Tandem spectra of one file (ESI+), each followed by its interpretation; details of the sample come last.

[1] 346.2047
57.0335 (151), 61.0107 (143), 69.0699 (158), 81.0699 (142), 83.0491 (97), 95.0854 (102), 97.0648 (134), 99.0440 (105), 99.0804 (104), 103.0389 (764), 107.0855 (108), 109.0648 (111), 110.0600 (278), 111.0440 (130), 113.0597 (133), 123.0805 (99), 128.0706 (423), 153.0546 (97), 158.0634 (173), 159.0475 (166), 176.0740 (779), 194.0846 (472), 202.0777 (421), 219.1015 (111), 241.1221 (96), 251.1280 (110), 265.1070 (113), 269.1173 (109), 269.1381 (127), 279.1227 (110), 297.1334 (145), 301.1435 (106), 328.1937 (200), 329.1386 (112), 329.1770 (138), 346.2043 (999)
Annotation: Tentative composition C17H32NO4S+. A better scan would help confirm this. Eluted at 6.8 min.
Peak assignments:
- 57.0335 = C3H5O+
- 61.0107 = C2H5S+
- 69.0699 = C5H9+
- 81.0699 = C6H9+
- 83.0491 = C5H7O+
- 95.0854 = C7H11+
- 97.0648 = C6H9O+
- 99.0440 = C5H7O2+
- 99.0804 = C6H11O+
- 103.0389 = C4H7O3+
- 107.0855 = C8H11+
- 109.0648 = C7H9O+
- 110.0600 = C6H8NO+
- 111.0440 = C6H7O2+
- 113.0597 = C6H9O2+
- 128.0706 = C6H10NO2+
- 153.0546 = C8H9O3+
- 158.0634 = C7H12NOS+
- 159.0475 = C7H11O2S+
- 176.0740 = C7H14NO2S+
- 194.0846 = C7H16NO3S+
- 328.1937 = C17H30NO3S+
- 329.1770 = C17H29O4S+
- 346.2043 = C17H32NO4S+ (precursor)

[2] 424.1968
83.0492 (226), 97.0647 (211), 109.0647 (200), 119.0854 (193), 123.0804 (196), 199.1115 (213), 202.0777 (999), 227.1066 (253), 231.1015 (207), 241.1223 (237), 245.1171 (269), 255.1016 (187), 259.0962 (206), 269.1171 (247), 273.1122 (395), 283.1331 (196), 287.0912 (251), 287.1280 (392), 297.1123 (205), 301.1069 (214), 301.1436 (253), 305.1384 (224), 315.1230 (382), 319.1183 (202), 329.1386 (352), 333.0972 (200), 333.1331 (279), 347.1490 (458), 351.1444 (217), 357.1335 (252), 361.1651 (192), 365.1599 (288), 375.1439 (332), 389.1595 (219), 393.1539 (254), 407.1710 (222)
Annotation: Ion C21H30NO8+, likely [M+NH4]+ of C21H26O8; structure open. Eluted at 6.3 min.
Structure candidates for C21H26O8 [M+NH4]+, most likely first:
- Ailantinol A, COC(=O)C(C)C1CC(=O)OC2CC3C(C)=CC(=O)C(O)C3(C)C3C(=O)OCC213 (0.29)
- none of these (0.71)
Peak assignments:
- 83.0492 = C5H7O+
- 97.0647 = C6H9O+
- 109.0647 = C7H9O+
- 119.0854 = C9H11+
- 199.1115 = C14H15O+
- 227.1066 = C15H15O2+
- 231.1015 = C14H15O3+
- 241.1223 = C16H17O2+
- 245.1171 = C15H17O3+
- 259.0962 = C15H15O4+
- 273.1122 = C16H17O4+
- 283.1331 = C18H19O3+
- 287.1280 = C17H19O4+
- 297.1123 = C18H17O4+
- 301.1436 = C18H21O4+
- 305.1384 = C17H21O5+
- 315.1230 = C18H19O5+
- 319.1183 = C17H19O6+
- 329.1386 = C19H21O5+
- 333.1331 = C18H21O6+
- 347.1490 = C19H23O6+
- 351.1444 = C18H23O7+
- 357.1335 = C20H21O6+
- 361.1651 = C20H25O6+
- 365.1599 = C19H25O7+
- 375.1439 = C20H23O7+
- 389.1595 = C21H25O7+
- 393.1539 = C20H25O8+
- 407.1710 = C21H27O8+

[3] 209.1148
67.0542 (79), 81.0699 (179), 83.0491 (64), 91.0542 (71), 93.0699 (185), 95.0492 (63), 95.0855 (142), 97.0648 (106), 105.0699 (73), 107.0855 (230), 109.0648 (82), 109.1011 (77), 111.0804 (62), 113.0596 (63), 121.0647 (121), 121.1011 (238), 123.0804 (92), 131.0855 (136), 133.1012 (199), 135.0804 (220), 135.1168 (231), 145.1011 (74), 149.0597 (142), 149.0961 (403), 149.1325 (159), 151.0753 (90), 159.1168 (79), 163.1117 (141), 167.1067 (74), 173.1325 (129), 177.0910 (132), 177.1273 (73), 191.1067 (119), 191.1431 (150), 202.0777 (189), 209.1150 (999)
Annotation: Ion C10H18NaO3+, likely [M+Na]+ of C10H18O3; structure open. Eluted at 6.9 min.
Peak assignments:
- 67.0542 = C5H7+
- 81.0699 = C6H9+
- 83.0491 = C5H7O+
- 91.0542 = C7H7+
- 93.0699 = C7H9+
- 95.0492 = C6H7O+
- 95.0855 = C7H11+
- 97.0648 = C6H9O+
- 105.0699 = C8H9+
- 107.0855 = C8H11+
- 109.0648 = C7H9O+
- 109.1011 = C8H13+
- 111.0804 = C7H11O+
- 113.0596 = C6H9O2+
- 121.0647 = C8H9O+
- 131.0855 = C10H11+
- 133.1012 = C10H13+
- 135.0804 = C9H11O+
- 135.1168 = C10H15+
- 149.0961 = C10H13O+
- 167.1067 = C10H15O2+
- 209.1150 = C10H18NaO3+ (precursor)

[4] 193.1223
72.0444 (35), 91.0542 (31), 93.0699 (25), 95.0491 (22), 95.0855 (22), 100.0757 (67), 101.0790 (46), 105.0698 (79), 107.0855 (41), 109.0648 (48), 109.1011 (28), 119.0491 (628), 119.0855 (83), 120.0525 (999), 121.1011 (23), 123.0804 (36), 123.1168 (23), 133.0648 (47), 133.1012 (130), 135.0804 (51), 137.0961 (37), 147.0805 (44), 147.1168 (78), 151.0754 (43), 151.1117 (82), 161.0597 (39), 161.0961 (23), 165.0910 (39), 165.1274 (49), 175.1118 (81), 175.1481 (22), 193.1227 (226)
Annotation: Composition C12H17O2+; not identified further. Eluted at 7.3 min.

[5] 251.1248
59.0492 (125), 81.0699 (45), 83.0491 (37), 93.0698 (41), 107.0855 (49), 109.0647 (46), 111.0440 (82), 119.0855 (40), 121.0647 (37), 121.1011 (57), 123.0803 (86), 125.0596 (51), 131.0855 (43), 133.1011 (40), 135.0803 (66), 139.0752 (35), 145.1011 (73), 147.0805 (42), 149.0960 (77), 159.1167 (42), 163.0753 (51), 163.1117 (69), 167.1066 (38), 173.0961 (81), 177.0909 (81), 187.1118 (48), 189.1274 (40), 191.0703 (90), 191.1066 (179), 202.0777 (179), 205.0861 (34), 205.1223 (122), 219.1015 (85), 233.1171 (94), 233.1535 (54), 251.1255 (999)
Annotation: Ion C12H20NaO4+, likely [M+Na]+ of C12H20O4; structure open. A better scan would help confirm this. Eluted at 6.2 min.
Peak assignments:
- 59.0492 = C3H7O+
- 81.0699 = C6H9+
- 83.0491 = C5H7O+
- 93.0698 = C7H9+
- 107.0855 = C8H11+
- 109.0647 = C7H9O+
- 111.0440 = C6H7O2+
- 119.0855 = C9H11+
- 121.0647 = C8H9O+
- 125.0596 = C7H9O2+
- 131.0855 = C10H11+
- 133.1011 = C10H13+
- 135.0803 = C9H11O+
- 139.0752 = C8H11O2+
- 145.1011 = C11H13+
- 147.0805 = C10H11O+
- 149.0960 = C10H13O+
- 159.1167 = C12H15+
- 163.0753 = C10H11O2+
- 163.1117 = C11H15O+
- 167.1066 = C10H15O2+
- 173.0961 = C12H13O+
- 177.0909 = C11H13O2+
- 191.1066 = C12H15O2+
- 251.1255 = C12H20NaO4+ (precursor)

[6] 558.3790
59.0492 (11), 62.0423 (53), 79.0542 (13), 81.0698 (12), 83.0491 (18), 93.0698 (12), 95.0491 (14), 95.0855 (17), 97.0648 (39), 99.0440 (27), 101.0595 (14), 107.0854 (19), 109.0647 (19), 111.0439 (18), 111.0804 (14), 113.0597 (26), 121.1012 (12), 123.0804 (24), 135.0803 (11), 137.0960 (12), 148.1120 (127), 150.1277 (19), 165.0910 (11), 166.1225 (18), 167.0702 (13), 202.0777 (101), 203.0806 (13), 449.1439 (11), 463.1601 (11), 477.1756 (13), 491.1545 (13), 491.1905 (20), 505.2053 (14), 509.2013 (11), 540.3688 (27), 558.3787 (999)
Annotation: Tentative composition C33H52NO6+. Eluted at 6.8 min.
Peak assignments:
- 59.0492 = C3H7O+
- 79.0542 = C6H7+
- 81.0698 = C6H9+
- 83.0491 = C5H7O+
- 93.0698 = C7H9+
- 95.0491 = C6H7O+
- 95.0855 = C7H11+
- 97.0648 = C6H9O+
- 99.0440 = C5H7O2+
- 101.0595 = C5H9O2+
- 107.0854 = C8H11+
- 109.0647 = C7H9O+
- 111.0439 = C6H7O2+
- 111.0804 = C7H11O+
- 113.0597 = C6H9O2+
- 135.0803 = C9H11O+
- 137.0960 = C9H13O+
- 148.1120 = C10H14N+
- 150.1277 = C10H16N+
- 165.0910 = C10H13O2+
- 166.1225 = C10H16NO+
- 167.0702 = C9H11O3+
- 540.3688 = C33H50NO5+
- 558.3787 = C33H52NO6+ (precursor)

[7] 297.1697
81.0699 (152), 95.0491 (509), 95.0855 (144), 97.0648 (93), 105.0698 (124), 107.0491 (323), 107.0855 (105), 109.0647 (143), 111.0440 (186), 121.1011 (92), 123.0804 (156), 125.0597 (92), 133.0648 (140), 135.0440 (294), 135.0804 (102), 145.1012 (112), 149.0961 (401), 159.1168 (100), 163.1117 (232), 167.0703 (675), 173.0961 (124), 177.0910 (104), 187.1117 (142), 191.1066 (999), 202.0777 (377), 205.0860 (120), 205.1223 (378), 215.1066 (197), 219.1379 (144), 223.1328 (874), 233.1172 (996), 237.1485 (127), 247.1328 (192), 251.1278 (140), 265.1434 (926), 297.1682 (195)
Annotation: Ion C16H25O5+, likely [M+H]+ of C16H24O5; structure open. Eluted at 7.9 min.
Peak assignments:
- 81.0699 = C6H9+
- 95.0491 = C6H7O+
- 95.0855 = C7H11+
- 97.0648 = C6H9O+
- 105.0698 = C8H9+
- 107.0491 = C7H7O+
- 107.0855 = C8H11+
- 109.0647 = C7H9O+
- 111.0440 = C6H7O2+
- 125.0597 = C7H9O2+
- 133.0648 = C9H9O+
- 135.0440 = C8H7O2+
- 135.0804 = C9H11O+
- 145.1012 = C11H13+
- 149.0961 = C10H13O+
- 159.1168 = C12H15+
- 163.1117 = C11H15O+
- 167.0703 = C9H11O3+
- 177.0910 = C11H13O2+
- 187.1117 = C13H15O+
- 191.1066 = C12H15O2+
- 205.1223 = C13H17O2+
- 215.1066 = C14H15O2+
- 219.1379 = C14H19O2+
- 223.1328 = C13H19O3+
- 233.1172 = C14H17O3+
- 237.1485 = C14H21O3+
- 247.1328 = C15H19O3+
- 251.1278 = C14H19O4+
- 265.1434 = C15H21O4+
- 297.1682 = C16H25O5+ (precursor)

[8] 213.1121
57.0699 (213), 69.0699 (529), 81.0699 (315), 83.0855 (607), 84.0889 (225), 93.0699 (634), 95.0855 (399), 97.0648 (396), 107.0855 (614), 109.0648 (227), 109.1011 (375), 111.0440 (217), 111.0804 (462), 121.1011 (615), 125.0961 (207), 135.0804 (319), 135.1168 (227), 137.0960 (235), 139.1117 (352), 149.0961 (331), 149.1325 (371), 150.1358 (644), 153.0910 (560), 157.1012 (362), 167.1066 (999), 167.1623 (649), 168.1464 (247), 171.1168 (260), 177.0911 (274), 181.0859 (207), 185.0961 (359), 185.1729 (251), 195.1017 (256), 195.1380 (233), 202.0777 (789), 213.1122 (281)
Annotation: Ion C11H17O4+, likely [M+H]+ of C11H16O4; structure open. Eluted at 7.7 min.
Peak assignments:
- 57.0699 = C4H9+
- 69.0699 = C5H9+
- 81.0699 = C6H9+
- 83.0855 = C6H11+
- 93.0699 = C7H9+
- 95.0855 = C7H11+
- 97.0648 = C6H9O+
- 107.0855 = C8H11+
- 109.0648 = C7H9O+
- 109.1011 = C8H13+
- 111.0440 = C6H7O2+
- 111.0804 = C7H11O+
- 125.0961 = C8H13O+
- 135.0804 = C9H11O+
- 135.1168 = C10H15+
- 137.0960 = C9H13O+
- 139.1117 = C9H15O+
- 149.0961 = C10H13O+
- 153.0910 = C9H13O2+
- 167.1066 = C10H15O2+
- 177.0911 = C11H13O2+
- 181.0859 = C10H13O3+
- 195.1017 = C11H15O3+
- 213.1122 = C11H17O4+ (precursor)

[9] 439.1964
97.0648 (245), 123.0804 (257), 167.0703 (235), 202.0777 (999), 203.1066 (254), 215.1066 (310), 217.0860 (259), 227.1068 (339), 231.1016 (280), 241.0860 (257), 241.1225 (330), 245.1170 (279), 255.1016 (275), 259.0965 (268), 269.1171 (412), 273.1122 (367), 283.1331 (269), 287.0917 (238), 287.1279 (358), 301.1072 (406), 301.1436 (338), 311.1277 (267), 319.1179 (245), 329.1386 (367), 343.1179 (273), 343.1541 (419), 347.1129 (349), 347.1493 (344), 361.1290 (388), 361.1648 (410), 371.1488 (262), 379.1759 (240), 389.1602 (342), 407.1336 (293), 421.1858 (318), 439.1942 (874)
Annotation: Tentative composition C22H31O9+. Eluted at 6.3 min.
Peak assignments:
- 97.0648 = C6H9O+
- 167.0703 = C9H11O3+
- 203.1066 = C13H15O2+
- 215.1066 = C14H15O2+
- 217.0860 = C13H13O3+
- 227.1068 = C15H15O2+
- 231.1016 = C14H15O3+
- 241.0860 = C15H13O3+
- 241.1225 = C16H17O2+
- 245.1170 = C15H17O3+
- 259.0965 = C15H15O4+
- 273.1122 = C16H17O4+
- 287.1279 = C17H19O4+
- 301.1436 = C18H21O4+
- 311.1277 = C19H19O4+
- 319.1179 = C17H19O6+
- 329.1386 = C19H21O5+
- 343.1179 = C19H19O6+
- 343.1541 = C20H23O5+
- 347.1493 = C19H23O6+
- 361.1290 = C19H21O7+
- 361.1648 = C20H25O6+
- 371.1488 = C21H23O6+
- 379.1759 = C20H27O7+
- 389.1602 = C21H25O7+
- 421.1858 = C22H29O8+
- 439.1942 = C22H31O9+ (precursor)

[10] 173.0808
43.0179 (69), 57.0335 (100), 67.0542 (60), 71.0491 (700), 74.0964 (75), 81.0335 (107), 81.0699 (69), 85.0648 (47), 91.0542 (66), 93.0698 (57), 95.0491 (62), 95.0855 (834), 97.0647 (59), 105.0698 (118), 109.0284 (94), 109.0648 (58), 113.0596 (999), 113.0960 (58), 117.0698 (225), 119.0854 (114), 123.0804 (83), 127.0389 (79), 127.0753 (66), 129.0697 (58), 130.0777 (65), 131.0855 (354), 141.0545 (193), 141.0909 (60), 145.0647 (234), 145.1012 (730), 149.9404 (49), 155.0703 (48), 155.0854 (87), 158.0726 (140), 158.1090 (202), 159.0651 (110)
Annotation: Ion C8H13O4+, likely [M+H]+ of C8H12O4; structure open. Eluted at 6.2 min.
Peak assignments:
- 43.0179 = C2H3O+
- 57.0335 = C3H5O+
- 67.0542 = C5H7+
- 71.0491 = C4H7O+
- 81.0335 = C5H5O+
- 81.0699 = C6H9+
- 85.0648 = C5H9O+
- 91.0542 = C7H7+
- 93.0698 = C7H9+
- 95.0491 = C6H7O+
- 95.0855 = C7H11+
- 97.0647 = C6H9O+
- 109.0284 = C6H5O2+
- 109.0648 = C7H9O+
- 113.0596 = C6H9O2+
- 127.0389 = C6H7O3+
- 127.0753 = C7H11O2+
- 141.0545 = C7H9O3+
- 155.0703 = C8H11O3+
- 159.0651 = C7H11O4+

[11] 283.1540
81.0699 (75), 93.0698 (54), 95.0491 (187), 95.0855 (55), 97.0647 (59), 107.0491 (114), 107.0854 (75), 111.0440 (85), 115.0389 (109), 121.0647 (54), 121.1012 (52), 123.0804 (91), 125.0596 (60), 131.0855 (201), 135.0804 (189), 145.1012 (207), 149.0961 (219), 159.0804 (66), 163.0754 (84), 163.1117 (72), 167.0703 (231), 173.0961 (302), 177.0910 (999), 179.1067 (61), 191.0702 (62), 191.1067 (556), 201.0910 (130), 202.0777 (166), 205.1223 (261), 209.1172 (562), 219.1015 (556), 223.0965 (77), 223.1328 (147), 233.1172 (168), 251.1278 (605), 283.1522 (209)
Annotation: Ion C15H23O5+, likely [M+H]+ of C15H22O5; structure open. Eluted at 7.0 min.
Peak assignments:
- 81.0699 = C6H9+
- 93.0698 = C7H9+
- 95.0491 = C6H7O+
- 95.0855 = C7H11+
- 97.0647 = C6H9O+
- 107.0491 = C7H7O+
- 107.0854 = C8H11+
- 111.0440 = C6H7O2+
- 115.0389 = C5H7O3+
- 121.0647 = C8H9O+
- 125.0596 = C7H9O2+
- 131.0855 = C10H11+
- 135.0804 = C9H11O+
- 145.1012 = C11H13+
- 149.0961 = C10H13O+
- 163.0754 = C10H11O2+
- 163.1117 = C11H15O+
- 167.0703 = C9H11O3+
- 173.0961 = C12H13O+
- 177.0910 = C11H13O2+
- 179.1067 = C11H15O2+
- 191.1067 = C12H15O2+
- 201.0910 = C13H13O2+
- 205.1223 = C13H17O2+
- 209.1172 = C12H17O3+
- 219.1015 = C13H15O3+
- 223.0965 = C12H15O4+
- 223.1328 = C13H19O3+
- 233.1172 = C14H17O3+
- 251.1278 = C14H19O4+
- 283.1522 = C15H23O5+ (precursor)

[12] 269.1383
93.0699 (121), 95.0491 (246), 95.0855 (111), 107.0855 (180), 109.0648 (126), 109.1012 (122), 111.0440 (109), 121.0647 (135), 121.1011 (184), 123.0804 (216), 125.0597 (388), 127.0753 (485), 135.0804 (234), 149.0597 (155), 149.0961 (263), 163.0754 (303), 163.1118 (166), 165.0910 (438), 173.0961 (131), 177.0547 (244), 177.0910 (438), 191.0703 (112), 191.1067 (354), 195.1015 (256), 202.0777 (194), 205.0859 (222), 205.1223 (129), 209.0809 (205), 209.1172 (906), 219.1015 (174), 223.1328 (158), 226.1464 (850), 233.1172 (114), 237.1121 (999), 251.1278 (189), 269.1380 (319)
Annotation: Ion C14H21O5+, likely [M+H]+ of C14H20O5; structure open. Eluted at 6.1 min.
Structure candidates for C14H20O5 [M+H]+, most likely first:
- COC(=O)CC=CCC1C(=O)CCC1CC(=O)OC (0.12)
- none of these (0.88)
Peak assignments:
- 93.0699 = C7H9+
- 95.0491 = C6H7O+
- 95.0855 = C7H11+
- 107.0855 = C8H11+
- 109.0648 = C7H9O+
- 109.1012 = C8H13+
- 111.0440 = C6H7O2+
- 121.0647 = C8H9O+
- 125.0597 = C7H9O2+
- 127.0753 = C7H11O2+
- 135.0804 = C9H11O+
- 149.0597 = C9H9O2+
- 149.0961 = C10H13O+
- 163.0754 = C10H11O2+
- 163.1118 = C11H15O+
- 165.0910 = C10H13O2+
- 173.0961 = C12H13O+
- 177.0910 = C11H13O2+
- 191.0703 = C11H11O3+
- 191.1067 = C12H15O2+
- 195.1015 = C11H15O3+
- 205.0859 = C12H13O3+
- 205.1223 = C13H17O2+
- 209.0809 = C11H13O4+
- 209.1172 = C12H17O3+
- 219.1015 = C13H15O3+
- 223.1328 = C13H19O3+
- 233.1172 = C14H17O3+
- 237.1121 = C13H17O4+
- 251.1278 = C14H19O4+
- 269.1380 = C14H21O5+ (precursor)

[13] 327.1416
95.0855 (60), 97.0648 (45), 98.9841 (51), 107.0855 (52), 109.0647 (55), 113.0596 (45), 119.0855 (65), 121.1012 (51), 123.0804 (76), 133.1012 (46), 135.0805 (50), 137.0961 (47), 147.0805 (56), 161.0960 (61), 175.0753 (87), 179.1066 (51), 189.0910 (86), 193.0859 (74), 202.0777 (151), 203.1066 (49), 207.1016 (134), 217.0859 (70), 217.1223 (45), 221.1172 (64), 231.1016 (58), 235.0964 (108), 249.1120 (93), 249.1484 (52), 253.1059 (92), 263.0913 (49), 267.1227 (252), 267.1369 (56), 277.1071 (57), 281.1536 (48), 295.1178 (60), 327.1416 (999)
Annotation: Likely calcium adduct ion: CaC14H27N2O2S+. Eluted at 6.7 min.

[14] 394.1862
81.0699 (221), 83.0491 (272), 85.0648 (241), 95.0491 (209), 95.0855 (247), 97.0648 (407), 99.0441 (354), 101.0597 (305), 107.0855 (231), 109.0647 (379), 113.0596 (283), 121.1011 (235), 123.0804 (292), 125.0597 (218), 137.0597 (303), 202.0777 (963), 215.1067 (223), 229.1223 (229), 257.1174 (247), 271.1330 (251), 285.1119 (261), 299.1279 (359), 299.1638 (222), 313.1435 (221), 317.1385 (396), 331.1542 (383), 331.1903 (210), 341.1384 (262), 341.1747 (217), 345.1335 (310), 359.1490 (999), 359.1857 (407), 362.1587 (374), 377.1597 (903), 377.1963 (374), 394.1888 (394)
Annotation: Tentative composition C20H28NO7+. Another ion of the same compound would help confirm this. Eluted at 6.9 min.
Peak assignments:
- 81.0699 = C6H9+
- 83.0491 = C5H7O+
- 85.0648 = C5H9O+
- 95.0491 = C6H7O+
- 95.0855 = C7H11+
- 97.0648 = C6H9O+
- 99.0441 = C5H7O2+
- 101.0597 = C5H9O2+
- 107.0855 = C8H11+
- 109.0647 = C7H9O+
- 113.0596 = C6H9O2+
- 125.0597 = C7H9O2+
- 137.0597 = C8H9O2+
- 215.1067 = C14H15O2+
- 229.1223 = C15H17O2+
- 257.1174 = C16H17O3+
- 271.1330 = C17H19O3+
- 285.1119 = C17H17O4+
- 299.1279 = C18H19O4+
- 299.1638 = C19H23O3+
- 313.1435 = C19H21O4+
- 317.1385 = C18H21O5+
- 331.1542 = C19H23O5+
- 341.1384 = C20H21O5+
- 345.1335 = C19H21O6+
- 359.1490 = C20H23O6+
- 362.1587 = C19H24NO6+
- 377.1597 = C20H25O7+
- 394.1888 = C20H28NO7+ (precursor)

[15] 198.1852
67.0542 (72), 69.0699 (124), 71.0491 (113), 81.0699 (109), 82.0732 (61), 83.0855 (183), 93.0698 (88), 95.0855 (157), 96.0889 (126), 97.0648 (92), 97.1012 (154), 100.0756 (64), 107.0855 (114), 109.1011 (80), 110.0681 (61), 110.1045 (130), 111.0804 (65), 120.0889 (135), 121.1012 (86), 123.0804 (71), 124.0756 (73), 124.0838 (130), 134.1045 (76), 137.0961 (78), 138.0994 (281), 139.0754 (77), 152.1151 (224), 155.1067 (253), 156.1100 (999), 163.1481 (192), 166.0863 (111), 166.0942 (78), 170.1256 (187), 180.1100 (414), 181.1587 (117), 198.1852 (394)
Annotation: Composition C12H24NO+; not identified further. Eluted at 6.8 min.

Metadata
MS platform: Orbitrap Exploris 120
Preparation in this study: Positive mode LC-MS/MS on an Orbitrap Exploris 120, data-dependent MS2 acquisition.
This injection: material: algal extract mixed with marine dissolved organic matter; method: positive mode, MS2, Orbitrap Exploris 120
Project: DOM Interlab LCMS Study - Lab 19
Repository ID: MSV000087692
